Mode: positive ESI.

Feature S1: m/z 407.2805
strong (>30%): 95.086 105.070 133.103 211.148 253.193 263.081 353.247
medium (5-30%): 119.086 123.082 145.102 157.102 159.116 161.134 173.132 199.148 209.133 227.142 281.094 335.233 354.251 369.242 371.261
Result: The ion is C24H39O5+. Much of the strong signal is not assigned to this ion. RT = 4.5 min

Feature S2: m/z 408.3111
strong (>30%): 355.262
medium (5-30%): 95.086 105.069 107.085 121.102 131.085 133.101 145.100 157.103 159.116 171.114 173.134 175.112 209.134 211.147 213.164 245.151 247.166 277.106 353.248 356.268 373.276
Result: The ion is C24H42NO4+. A better scan would help confirm this. RT = 4.7 min

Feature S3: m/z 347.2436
strong (>30%): 81.071 [C6H9+] 95.086 [C7H11+] 107.085 [C8H11+] 109.102 [C8H13+] 121.101 [C9H13+] 133.102 [C10H13+] 135.117 [C10H15+] 147.117 [C11H15+] 275.201 [C18H27O2+ (H8O4 lost)] 293.211 [C18H29O3+ (3 H2O lost)]
medium (5-30%): 93.071 [C7H9+] 105.069 109.065 [C7H9O+] 119.086 [C9H11+] 125.097 [C8H13O+] 131.085 139.111 145.103 159.118 [C12H15+ (C6H20O6 lost)] 216.049 247.205 265.216
Result: Ion C18H35O6+, likely [M+H]+ of C18H34O6; structure open. (p = 0.96). RT = 4.7 min.
Structure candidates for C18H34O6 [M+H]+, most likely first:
30% Phloionic acid, O=C(O)CCCCCCCC(O)C(O)CCCCCCCC(=O)O
70% none of these

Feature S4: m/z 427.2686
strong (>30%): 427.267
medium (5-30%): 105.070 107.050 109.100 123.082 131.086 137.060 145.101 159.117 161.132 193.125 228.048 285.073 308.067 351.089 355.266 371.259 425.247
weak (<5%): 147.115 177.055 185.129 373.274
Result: By mass alone: 161.132 C12H17+, 159.117 C12H15+, 145.101 C11H13+, 131.086 C10H11+, 107.050 C7H7O+, 105.070 C8H9+. RT = 4.8 min

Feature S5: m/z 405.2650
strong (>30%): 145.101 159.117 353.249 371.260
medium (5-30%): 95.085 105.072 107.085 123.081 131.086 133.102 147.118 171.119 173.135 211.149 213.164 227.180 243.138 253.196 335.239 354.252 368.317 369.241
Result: The ion is C24H37O5+. RT = 4.9 min

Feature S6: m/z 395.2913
strong (>30%): 123.117 [C9H15+] 133.102 [C10H13+] 147.082 [C10H11O+] 151.075 [C9H11O2+] 157.101 [C12H13+] 159.117 [C12H15+] 161.096 [C11H13O+] 163.076 [C10H11O2+] 175.077 175.112 [C12H15O+] 208.133 [C12H18NO2+ (C10H21NO2 lost)] 245.191 [C17H25O+ (C5H14N2O3 lost)] 255.174 273.186 330.245 356.267 357.267 359.269 [C22H35N2O2+ (2 H2O lost)] 360.255 [C22H34NO3+ (H2O + NH3 lost)] 362.269 377.278 379.297
Result: Tentative composition C22H39N2O4+. (p = 0.64). RT = 4.9 min

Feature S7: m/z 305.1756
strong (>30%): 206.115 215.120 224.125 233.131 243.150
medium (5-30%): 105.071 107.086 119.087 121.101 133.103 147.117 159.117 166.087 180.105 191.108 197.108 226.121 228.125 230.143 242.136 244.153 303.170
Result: The ion is C18H25O4+. A better scan would help confirm this. Much of the strong signal is not assigned to this ion. RT = 4.9 min

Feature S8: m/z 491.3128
strong (>30%): 86.097 [C5H12N+] 234.149 [C14H20NO2+] 333.181 [C18H25N2O4+ (C9H18O2 lost)]
medium (5-30%): 116.071 [C5H10NO2+] 149.097 [C10H13O+] 158.061 158.116 159.118 [C12H15+] 169.135 [C9H17N2O+] 174.093 229.156 [C11H21N2O3+] 235.153 243.152 255.171 [C13H23N2O3+] 262.143 287.178 289.158 315.169 334.187 445.224 473.301 [C27H41N2O5+ (H2O lost)] 489.318
Result: Tentative composition C27H43N2O6+. (p = 0.69). RT = 5.1 min

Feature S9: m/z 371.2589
strong (>30%): 119.086 [C9H11+] 133.102 [C10H13+] 135.118 [C10H15+] 145.102 [C11H13+] 147.117 [C11H15+] 159.117 [C12H15+] 161.133 [C12H17+] 173.132 [C13H17+ (C11H18O3 lost)] 199.149 [C15H19+ (C9H16O3 lost)] 355.263
medium (5-30%): 95.086 [C7H11+] 105.071 [C8H9+] 107.086 [C8H11+] 131.086 [C10H11+] 149.132 [C11H17+] 157.102 [C12H13+] 171.117 [C13H15+] 175.148 [C13H19+ (C11H16O3 lost)] 185.132 [C14H17+ (C10H18O3 lost)] 195.138 [C12H19O2+ (C12H16O lost)] 213.164 [C16H21+ (C8H14O3 lost)] 337.252
Result: The ion is C24H35O3+. Likely class: Steroids and steroid derivatives. (p = 0.96). RT = 5.1 min

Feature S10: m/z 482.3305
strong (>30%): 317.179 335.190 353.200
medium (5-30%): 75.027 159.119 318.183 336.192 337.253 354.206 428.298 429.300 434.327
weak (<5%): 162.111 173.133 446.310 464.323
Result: Tentative composition C27H48NO4S+. A better scan would help confirm this. RT = 5.2 min

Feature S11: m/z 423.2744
strong (>30%): 130.066 145.101 [C11H13+] 168.102 323.237 [C23H31O+ (CH8O5 lost)] 341.248 [C23H33O2+ (CH6O4 lost)] 351.232 [C24H31O2+ (H8O4 lost)] 405.263
medium (5-30%): 93.071 [C7H9+] 95.086 [C7H11+] 105.070 [C8H9+] 107.086 [C8H11+] 121.102 [C9H13+] 133.101 [C10H13+] 135.117 [C10H15+] 147.118 [C11H15+] 159.117 [C12H15+] 173.133 [C13H17+] 195.138 [C12H19O2+] 199.148 [C15H19+] 201.165 [C15H21+] 342.253 406.264
Result: Ion C24H39O6+, likely [M+H]+ of C24H38O6; structure open. (p = 0.92). RT = 5.2 min

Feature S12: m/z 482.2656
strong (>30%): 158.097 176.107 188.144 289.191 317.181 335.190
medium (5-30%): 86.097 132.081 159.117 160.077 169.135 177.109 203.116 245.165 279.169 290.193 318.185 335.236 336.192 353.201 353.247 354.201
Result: By mass alone: 169.135 C9H17N2O+, 159.117 C12H15+, 158.097 C11H12N+, 132.081 C9H10N+, 86.097 C5H12N+. Often a marker: 86.097 (leucine or isoleucine immonium); isomers are possible. RT = 5.2 min

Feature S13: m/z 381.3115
strong (>30%): 151.075 [C9H11O2+] 163.076 [C10H11O2+] 275.201 292.227 [C18H30NO2+ (C4H11NO lost)] 346.274 [C22H36NO2+ (H2O + NH3 lost)] 363.300
medium (5-30%): 123.081 135.080 [C9H11O+] 145.102 [C11H13+] 149.095 164.074 165.091 [C10H13O2+] 175.112 [C12H15O+] 177.091 [C11H13O2+] 178.086 [C10H12NO2+] 187.112 [C13H15O+ (C9H26N2O2 lost)] 229.195 247.206 [C17H27O+ (C5H14N2O2 lost)] 257.190 347.278 364.303 381.313 [C22H41N2O3+ precursor]
Result: Tentative composition C22H41N2O3+. (p = 0.55). RT = 5.2 min

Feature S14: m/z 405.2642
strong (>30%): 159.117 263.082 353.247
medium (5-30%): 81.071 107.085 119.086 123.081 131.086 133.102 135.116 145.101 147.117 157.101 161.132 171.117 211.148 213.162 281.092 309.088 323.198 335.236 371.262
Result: The ion is C24H37O5+. A better scan would help confirm this. RT = 5.3 min

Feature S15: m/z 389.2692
strong (>30%): 147.117 [C11H15+] 161.133 [C12H17+] 355.264
medium (5-30%): 105.070 [C8H9+] 107.086 [C8H11+] 119.086 [C9H11+] 121.101 [C9H13+] 131.086 [C10H11+] 133.101 [C10H13+] 135.117 [C10H15+] 145.102 [C11H13+] 159.117 [C12H15+] 173.133 [C13H17+] 185.133 [C14H17+] 207.138 [C13H19O2+ (C11H18O2 lost)] 211.148 [C16H19+ (C8H18O4 lost)] 213.164 [C16H21+ (C8H16O4 lost)] 231.175 [C16H23O+ (C8H14O3 lost)] 247.170 [C16H23O2+ (C8H14O2 lost)] 261.185 356.267 373.274
Result: The ion is C24H37O4+. Likely class: Steroids and steroid derivatives. (p = 1.00). RT = 5.3 min

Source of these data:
Sample origin: Mus musculus
Mass spectrometer: maXis
Preparation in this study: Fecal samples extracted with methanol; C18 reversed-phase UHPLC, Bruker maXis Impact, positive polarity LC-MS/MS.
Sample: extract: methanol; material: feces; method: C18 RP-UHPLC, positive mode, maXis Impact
Data set: SEED Mouse Fecal
Accession: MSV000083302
